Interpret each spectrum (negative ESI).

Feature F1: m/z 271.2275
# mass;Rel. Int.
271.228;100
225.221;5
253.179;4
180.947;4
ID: Best ion formula, uncertain: C16H31O3-. Retention 456 s. Collision energy 25.

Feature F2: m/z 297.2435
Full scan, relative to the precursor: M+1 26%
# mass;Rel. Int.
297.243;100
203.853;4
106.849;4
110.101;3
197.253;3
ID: Best ion formula, uncertain: C18H33O3-. Retention 456 s. Collision energy 25.

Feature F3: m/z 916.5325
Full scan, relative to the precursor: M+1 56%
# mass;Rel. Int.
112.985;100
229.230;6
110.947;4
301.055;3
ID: Best ion formula, uncertain: C48H80NNaO12P-. Another ion of the same compound would help confirm this. Confidence 0.60. Retention 456 s. Collision energy 25.
Peak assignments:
- 112.985 C2H2NaO4-

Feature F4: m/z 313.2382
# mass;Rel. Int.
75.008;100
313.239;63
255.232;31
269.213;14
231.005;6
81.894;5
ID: C18H33O4-; most likely C18H34O4 as [M-H]-. No structure assigned. Retention 457 s. Collision energy 25.

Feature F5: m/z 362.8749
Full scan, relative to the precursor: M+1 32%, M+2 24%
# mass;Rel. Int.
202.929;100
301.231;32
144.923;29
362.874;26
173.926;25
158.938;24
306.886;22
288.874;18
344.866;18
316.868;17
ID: Reads as inorganic or metal-containing ion. Confidence 0.80. Retention 459 s. Collision energy 25.

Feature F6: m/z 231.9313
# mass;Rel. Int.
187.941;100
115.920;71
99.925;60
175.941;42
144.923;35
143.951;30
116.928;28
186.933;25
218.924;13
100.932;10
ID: Reads as inorganic or metal-containing ion. Confidence 0.80. Retention 460 s. Collision energy 25.

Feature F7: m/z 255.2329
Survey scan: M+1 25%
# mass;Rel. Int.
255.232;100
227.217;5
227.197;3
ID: Composition C16H31O2-; not identified further. May be an in-source fragment. Retention 460 s. Collision energy 25.

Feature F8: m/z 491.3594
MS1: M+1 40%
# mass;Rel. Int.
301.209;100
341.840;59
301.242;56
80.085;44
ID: Best ion formula, uncertain: C26H51O8-. A better scan would help confirm this. Much of the strong signal is not assigned to this ion. Retention 461 s. Collision energy 25.

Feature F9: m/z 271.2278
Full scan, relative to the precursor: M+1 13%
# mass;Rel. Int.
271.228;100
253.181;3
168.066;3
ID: Best ion formula, uncertain: C16H31O3-. A better scan would help confirm this. Retention 463 s. Collision energy 25.

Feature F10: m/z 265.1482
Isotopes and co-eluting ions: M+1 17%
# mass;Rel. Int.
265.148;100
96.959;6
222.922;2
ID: Reads as inorganic or metal-containing ion. A better scan would help confirm this. Confidence 0.78. Retention 463 s. Collision energy 25.

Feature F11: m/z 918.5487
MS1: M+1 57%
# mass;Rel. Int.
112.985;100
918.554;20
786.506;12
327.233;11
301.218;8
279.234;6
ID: Best ion formula, uncertain: C48H82NNaO12P-. Another ion of the same compound would help confirm this. Confidence 0.79. Retention 465 s. Collision energy 25.
Peak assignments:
- 918.554 precursor
- 327.233 C22H31O2-
- 301.218 C20H29O2-
- 279.234 C18H31O2-
- 112.985 C2H2NaO4-

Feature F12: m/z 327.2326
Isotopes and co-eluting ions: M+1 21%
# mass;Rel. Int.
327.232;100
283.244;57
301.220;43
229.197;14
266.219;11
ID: Composition C22H31O2-; not identified further. A better scan would help confirm this. Retention 467 s. Collision energy 25.

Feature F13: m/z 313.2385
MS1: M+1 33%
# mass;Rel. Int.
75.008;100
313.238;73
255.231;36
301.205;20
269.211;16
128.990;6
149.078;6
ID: C18H33O4-; most likely C18H34O4 as [M-H]-. No structure assigned. Retention 468 s. Collision energy 25.

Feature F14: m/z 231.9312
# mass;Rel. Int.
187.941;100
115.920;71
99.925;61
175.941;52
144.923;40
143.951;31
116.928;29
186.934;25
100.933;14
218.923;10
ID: Reads as inorganic or metal-containing ion. Confidence 0.80. Retention 469 s. Collision energy 25.

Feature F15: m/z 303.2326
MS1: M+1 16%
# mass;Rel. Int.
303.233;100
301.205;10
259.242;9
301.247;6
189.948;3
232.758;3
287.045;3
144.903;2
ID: Composition C20H31O2-; not identified further. A better scan would help confirm this. Retention 470 s. Collision energy 25.

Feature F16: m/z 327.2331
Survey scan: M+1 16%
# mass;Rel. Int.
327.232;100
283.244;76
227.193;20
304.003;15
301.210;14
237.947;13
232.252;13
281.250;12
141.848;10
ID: Composition C22H31O2-; not identified further. May be an in-source fragment. Retention 474 s. Collision energy 25.

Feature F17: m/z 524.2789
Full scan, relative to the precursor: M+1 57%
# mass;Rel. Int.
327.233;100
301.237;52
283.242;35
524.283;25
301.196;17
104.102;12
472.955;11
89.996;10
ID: Tentatively the lipid LPE 22:6 (C27H44NO7P, [M-H]-). Confidence 0.59. Retention 474 s. Collision energy 25.
Peak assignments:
- 524.283 precursor
- 327.233 C22H31O2-
- 301.237 C17H33O4-
- 283.242 C21H31-

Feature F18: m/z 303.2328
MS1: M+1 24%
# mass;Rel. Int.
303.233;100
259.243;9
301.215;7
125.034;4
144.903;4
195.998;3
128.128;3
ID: Best ion formula, uncertain: C20H31O2-. May be an in-source fragment. Retention 478 s. Collision energy 25.

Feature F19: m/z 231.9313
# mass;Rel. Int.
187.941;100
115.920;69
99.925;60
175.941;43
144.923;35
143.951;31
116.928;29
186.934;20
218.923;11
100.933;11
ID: Reads as inorganic or metal-containing ion. Confidence 0.80. Retention 479 s. Collision energy 25.

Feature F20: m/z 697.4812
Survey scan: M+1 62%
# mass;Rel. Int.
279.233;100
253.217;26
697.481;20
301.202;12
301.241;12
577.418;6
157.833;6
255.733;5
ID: Likely CCCCCC=CCC=CCCCCCCCC(=O)OC(COC(=O)CCCCCCCC=CCCCCCC)COP(=O)(O)OCC or a close isomer (C39H71O8P, [M-H]-). Likely class: Glycerophospholipids. Confidence 0.71. Retention 480 s. Collision energy 25.
Peak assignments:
- 697.481 precursor
- 301.202 C16H29O5-
- 279.233 C18H31O2-
- 253.217 C16H29O2-

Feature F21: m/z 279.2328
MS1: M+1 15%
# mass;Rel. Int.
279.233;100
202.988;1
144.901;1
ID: Best ion formula, uncertain: C18H31O2-. A better scan would help confirm this. Retention 484 s. Collision energy 25.

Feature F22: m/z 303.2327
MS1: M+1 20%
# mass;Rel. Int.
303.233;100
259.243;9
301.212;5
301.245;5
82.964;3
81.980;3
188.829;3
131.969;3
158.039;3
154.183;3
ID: Best ion formula, uncertain: C20H31O2-. May be an in-source fragment. Retention 485 s. Collision energy 25.

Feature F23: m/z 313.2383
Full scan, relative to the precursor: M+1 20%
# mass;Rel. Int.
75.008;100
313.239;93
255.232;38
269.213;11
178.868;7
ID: Best ion formula, uncertain: C18H33O4-. May be an in-source fragment. Retention 486 s. Collision energy 25.

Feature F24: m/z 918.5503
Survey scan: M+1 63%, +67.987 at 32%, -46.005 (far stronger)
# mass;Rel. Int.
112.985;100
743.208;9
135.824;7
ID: Best ion formula, uncertain: C48H82NNaO12P-. Another ion of the same compound would help confirm this. Confidence 0.73. Retention 488 s. Collision energy 25.
Peak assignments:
- 112.985 C2H2NaO4-

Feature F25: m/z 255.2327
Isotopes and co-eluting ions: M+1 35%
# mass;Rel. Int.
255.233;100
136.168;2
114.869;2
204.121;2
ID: Best ion formula, uncertain: C16H31O2-. A better scan would help confirm this. Retention 490 s. Collision energy 25.

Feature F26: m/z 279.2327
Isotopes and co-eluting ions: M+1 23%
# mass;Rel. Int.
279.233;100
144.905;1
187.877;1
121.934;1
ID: Best ion formula, uncertain: C18H31O2-. May be an in-source fragment. Retention 491 s. Collision energy 25.

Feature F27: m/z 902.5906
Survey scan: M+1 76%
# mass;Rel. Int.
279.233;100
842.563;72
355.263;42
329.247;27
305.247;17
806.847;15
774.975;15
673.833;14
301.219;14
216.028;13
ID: Lipid PC 42:8 (C50H84NO8P, [M+HCOO]-); chains and positions are not fixed. Retention 493 s. Collision energy 25.

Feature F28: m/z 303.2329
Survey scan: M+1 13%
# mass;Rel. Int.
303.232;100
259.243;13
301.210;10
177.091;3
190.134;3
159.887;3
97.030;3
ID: Best ion formula, uncertain: C20H31O2-. May be an in-source fragment. Retention 494 s. Collision energy 25.

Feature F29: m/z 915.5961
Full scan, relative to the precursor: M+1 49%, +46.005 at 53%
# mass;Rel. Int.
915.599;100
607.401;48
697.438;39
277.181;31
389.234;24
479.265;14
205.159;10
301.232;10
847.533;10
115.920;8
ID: [M-H]- of C56H84O10; a weak lead is CC(C)(C)c1cc(CCC(=O)OCC(CO)(COC(=O)CCc2cc(C(C)(C)C)c(O)c(C(C)(C)C)c2)COC(=O)CCc2cc(C(C)(C)C)c(O)c(C(C)(C)C)c2)cc(C(C)(C)C)c1O or something close to it. Likely class: Benzene and substituted derivatives. Confidence 0.52. Retention 494 s. Collision energy 25.
Candidates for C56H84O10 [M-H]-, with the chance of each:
- CC(C)(C)c1cc(CCC(=O)OCC(CO)(COC(=O)CCc2cc(C(C)(C)C)c(O)c(C(C)(C)C)c2)COC(=O)CCc2cc(C(C)(C)C)c(O)c(C(C)(C)C)c2)cc(C(C)(C)C)c1O: 0.36
- other: 0.64
Peak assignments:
- 915.599 precursor
- 847.533 C51H75O10-
- 607.401 C38H55O6-
- 479.265 C26H39O8-
- 389.234 C23H33O5-
- 277.181 C17H25O3-
- 205.159 C14H21O-

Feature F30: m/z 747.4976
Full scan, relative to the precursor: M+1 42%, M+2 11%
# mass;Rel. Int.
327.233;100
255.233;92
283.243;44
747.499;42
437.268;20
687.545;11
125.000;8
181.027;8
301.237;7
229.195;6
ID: C43H72O8P-; most likely C43H73O8P as [M-H]-. No structure assigned. Likely class: Glycerophospholipids. Confidence 0.96. Retention 496 s. Collision energy 25.
Candidates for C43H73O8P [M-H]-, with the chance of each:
- CCC=CCC=CCC=CCC=CCC=CCC=CCCC(=O)OC(COC(=O)CCCCCCCCCCCCCCC)COP(=O)(O)OCC: 0.30
- CCC=CCC=CCC=CCC=CCC=CCCCC(=O)OC(COC(=O)CCCCCCCC=CCCCCCCCC)COP(=O)(O)OCC: 0.12
- CCC=CCC=CCC=CCC=CCC=CCC=CCCC(=O)OCC(COP(=O)(O)OCC)OC(=O)CCCCCCCCCCCCCCC (in silico): 0.04
- other: 0.54
Peak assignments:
- 747.499 precursor
- 327.233 C22H31O2-
- 283.243 C21H31-
- 255.233 C16H31O2-
- 229.195 C17H25-
- 181.027 C5H10O5P-

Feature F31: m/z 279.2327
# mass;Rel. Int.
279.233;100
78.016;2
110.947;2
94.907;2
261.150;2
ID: Best ion formula, uncertain: C18H31O2-. May be an in-source fragment. Retention 499 s. Collision energy 25.

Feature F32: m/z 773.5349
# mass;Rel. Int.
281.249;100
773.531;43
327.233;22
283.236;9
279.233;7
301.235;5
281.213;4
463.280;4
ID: C42H78O10P-; most likely C42H79O10P as [M-H]-. No structure assigned. Confidence 0.84. Retention 500 s. Collision energy 25.
Peak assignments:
- 773.531 precursor
- 327.233 C22H31O2-
- 281.249 C18H33O2-
- 279.233 C18H31O2-

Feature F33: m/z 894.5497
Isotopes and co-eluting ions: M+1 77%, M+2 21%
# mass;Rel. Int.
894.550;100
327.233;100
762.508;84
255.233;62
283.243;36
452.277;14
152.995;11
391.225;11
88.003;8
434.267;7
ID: C48H81NO12P-; most likely C48H82NO12P as [M-H]-. No structure assigned. Likely class: Glycerophospholipids. Confidence 0.73. Retention 500 s. Collision energy 25.
Peak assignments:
- 894.550 precursor
- 762.508 C43H73NO8P-
- 452.277 C21H43NO7P-
- 434.267 C21H41NO6P-
- 391.225 C19H36O6P-
- 327.233 C22H31O2-
- 283.243 C21H31-
- 255.233 C16H31O2-
- 152.995 C3H6O5P-

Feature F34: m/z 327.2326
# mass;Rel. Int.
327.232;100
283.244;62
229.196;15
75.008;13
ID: Best ion formula, uncertain: C22H31O2-. May be an in-source fragment. Confidence 0.52. Retention 500 s. Collision energy 25.
Peak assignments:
- 327.232 precursor
- 283.244 C21H31-
- 229.196 C17H25-

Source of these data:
Organism: Mus musculus
Instrument: Thermo Q Exactive Plus Orbitrap
Preparation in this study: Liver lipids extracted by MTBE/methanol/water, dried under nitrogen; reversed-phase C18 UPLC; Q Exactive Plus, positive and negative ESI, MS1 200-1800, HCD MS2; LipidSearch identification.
Treatment: 24 h fasting, no NAC
Material: liver
Genotype: wild type
Method: negative mode, reversed phase C18
Sample: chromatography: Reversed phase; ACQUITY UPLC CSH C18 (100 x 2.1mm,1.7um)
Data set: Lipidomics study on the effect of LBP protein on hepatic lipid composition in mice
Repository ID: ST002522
